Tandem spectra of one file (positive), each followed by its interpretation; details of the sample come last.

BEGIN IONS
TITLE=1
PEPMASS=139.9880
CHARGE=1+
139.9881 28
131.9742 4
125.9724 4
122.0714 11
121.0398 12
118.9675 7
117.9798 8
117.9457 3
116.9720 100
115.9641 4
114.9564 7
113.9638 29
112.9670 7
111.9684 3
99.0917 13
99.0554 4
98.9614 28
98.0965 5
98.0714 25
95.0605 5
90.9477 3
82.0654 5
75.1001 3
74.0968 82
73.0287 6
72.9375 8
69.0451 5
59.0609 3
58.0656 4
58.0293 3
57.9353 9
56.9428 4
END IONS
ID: Reads as inorganic or metal-containing ion. A better scan would help confirm this. Confidence 0.78. Retention 490 s.

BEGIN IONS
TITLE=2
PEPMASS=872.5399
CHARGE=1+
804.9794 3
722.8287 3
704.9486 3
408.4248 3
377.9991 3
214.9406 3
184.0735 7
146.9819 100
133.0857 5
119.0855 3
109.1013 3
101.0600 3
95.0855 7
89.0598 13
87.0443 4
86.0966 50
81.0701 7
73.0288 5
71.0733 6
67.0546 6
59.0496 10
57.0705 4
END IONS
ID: By mass alone: 95.0855 C7H11+, 89.0598 C4H9O2+, 86.0966 C5H12N+, 81.0701 C6H9+, 73.0288 C3H5O2+, 67.0546 C5H7+, 59.0496 C3H7O+. Retention 490 s.

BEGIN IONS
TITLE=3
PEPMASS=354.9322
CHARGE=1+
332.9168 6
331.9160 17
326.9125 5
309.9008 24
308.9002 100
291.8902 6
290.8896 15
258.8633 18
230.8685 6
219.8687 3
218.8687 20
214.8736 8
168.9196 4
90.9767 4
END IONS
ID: Reads as inorganic or metal-containing ion. Confidence 0.80. Retention 492 s.

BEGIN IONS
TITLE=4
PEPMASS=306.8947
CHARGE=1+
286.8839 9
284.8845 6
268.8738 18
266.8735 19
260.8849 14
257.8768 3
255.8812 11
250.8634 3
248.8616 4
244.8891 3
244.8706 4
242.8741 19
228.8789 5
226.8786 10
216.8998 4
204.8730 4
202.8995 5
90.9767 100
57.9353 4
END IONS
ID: Reads as inorganic or metal-containing ion. Confidence 0.80. Retention 492 s.

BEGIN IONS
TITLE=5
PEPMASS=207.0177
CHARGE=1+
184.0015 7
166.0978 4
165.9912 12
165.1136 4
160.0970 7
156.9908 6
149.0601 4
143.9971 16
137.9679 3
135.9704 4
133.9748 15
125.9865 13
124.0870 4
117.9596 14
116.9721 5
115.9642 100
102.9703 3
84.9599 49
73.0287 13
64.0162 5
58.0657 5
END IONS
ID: Reads as inorganic or metal-containing ion. Confidence 0.80. Retention 493 s.

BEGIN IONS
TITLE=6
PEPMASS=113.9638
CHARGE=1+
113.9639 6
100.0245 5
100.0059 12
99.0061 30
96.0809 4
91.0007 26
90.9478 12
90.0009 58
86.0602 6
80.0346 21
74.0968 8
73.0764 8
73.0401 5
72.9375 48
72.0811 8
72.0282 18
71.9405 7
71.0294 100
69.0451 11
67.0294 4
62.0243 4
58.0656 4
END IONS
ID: Unassigned. Retention 494 s.

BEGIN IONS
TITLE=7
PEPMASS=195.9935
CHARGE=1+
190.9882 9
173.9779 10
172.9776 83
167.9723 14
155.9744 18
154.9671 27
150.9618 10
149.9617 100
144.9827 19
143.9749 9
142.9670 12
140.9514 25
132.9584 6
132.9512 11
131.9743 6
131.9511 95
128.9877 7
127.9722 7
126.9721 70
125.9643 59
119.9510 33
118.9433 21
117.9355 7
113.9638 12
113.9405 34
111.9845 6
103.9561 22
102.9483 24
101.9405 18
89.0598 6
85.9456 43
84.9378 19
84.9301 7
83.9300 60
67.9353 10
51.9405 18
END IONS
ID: Reads as inorganic or metal-containing ion. Confidence 0.80. Retention 494 s.

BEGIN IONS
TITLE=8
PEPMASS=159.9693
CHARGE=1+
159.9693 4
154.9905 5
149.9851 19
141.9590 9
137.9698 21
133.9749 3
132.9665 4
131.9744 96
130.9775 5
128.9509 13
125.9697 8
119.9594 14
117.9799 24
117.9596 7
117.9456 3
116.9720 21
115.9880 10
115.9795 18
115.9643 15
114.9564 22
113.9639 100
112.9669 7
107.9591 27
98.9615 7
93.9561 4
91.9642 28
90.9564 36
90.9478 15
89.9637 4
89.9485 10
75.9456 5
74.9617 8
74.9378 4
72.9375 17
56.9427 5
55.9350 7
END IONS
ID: Reads as inorganic or metal-containing ion. Confidence 0.80. Retention 494 s.

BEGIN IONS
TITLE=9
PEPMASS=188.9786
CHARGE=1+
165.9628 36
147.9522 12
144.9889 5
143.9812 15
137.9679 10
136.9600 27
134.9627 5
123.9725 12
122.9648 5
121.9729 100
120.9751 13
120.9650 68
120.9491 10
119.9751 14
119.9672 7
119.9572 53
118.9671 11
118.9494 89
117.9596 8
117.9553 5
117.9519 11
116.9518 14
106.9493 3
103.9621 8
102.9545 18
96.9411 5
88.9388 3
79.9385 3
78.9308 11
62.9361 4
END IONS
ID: Reads as inorganic or metal-containing ion. Confidence 0.80. Retention 494 s.

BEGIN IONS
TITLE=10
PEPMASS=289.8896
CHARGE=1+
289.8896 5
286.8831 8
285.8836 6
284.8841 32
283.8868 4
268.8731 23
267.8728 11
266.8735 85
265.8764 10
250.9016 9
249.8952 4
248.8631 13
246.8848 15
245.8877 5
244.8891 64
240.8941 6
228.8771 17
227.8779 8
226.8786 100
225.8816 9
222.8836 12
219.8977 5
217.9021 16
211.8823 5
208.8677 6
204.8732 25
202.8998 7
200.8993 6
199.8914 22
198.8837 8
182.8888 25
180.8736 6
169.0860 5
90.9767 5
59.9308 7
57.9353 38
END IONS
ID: Reads as inorganic or metal-containing ion. Confidence 0.80. Retention 495 s.

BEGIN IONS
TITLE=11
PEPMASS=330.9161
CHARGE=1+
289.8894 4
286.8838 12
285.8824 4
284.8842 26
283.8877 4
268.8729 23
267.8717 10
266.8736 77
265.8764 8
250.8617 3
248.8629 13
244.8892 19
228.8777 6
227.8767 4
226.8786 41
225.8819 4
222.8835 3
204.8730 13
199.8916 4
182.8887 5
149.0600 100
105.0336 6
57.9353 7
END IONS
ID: Reads as inorganic or metal-containing ion. Confidence 0.80. Retention 495 s.

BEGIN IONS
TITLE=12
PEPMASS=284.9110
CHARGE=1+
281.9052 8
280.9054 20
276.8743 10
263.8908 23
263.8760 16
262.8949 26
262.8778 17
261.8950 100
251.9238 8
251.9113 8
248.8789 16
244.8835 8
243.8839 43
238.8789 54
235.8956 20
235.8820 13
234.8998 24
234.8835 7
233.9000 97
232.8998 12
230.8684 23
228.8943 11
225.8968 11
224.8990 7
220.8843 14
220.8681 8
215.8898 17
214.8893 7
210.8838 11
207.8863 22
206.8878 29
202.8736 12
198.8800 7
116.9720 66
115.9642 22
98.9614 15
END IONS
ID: Reads as inorganic or metal-containing ion. Confidence 0.80. Retention 495 s.

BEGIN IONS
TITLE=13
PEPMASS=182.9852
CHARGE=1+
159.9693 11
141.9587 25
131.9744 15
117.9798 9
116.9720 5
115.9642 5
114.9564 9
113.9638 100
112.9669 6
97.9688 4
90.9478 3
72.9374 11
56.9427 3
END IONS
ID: Reads as inorganic or metal-containing ion. Confidence 0.80. Retention 496 s.

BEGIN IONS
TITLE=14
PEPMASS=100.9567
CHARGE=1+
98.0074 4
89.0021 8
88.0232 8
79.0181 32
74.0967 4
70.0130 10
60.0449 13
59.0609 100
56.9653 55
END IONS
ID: Unassigned. Retention 496 s.

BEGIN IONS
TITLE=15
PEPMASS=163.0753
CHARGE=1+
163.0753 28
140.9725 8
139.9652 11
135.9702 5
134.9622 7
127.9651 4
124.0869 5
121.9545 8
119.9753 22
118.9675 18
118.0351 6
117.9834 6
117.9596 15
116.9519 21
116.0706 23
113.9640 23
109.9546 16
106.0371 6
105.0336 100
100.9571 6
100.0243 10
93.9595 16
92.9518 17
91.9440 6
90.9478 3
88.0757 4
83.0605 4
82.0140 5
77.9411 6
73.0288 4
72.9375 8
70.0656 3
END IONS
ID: Ion formula probably C10H11O2+. Much of the strong signal is not assigned to this ion. Retention 496 s.

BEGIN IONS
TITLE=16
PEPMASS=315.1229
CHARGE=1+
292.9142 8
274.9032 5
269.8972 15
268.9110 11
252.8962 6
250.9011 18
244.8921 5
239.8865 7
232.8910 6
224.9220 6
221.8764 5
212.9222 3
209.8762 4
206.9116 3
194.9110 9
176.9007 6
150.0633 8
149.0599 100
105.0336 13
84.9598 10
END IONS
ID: [M+H]+ of C18H18O5, probably Diethylene glycol dibenzoate, O=C(OCCOCCOC(=O)c1ccccc1)c1ccccc1. Confidence 0.82. Retention 496 s.
Fragment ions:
105.0336 = C7H5O+ benzoyl
149.0599 = C9H9O2+ (*CCOC(=O)c1ccccc1)
Candidates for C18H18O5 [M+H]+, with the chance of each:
0.82 Diethylene glycol dibenzoate, O=C(OCCOCCOC(=O)c1ccccc1)c1ccccc1
0.18 other

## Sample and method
Source: Mus musculus
Instrument: Q Exactive
Material: serum
Method: C18 positive mode DDA Q Exactive
Project: Maternal Infant Mouse Antibiotics
Repository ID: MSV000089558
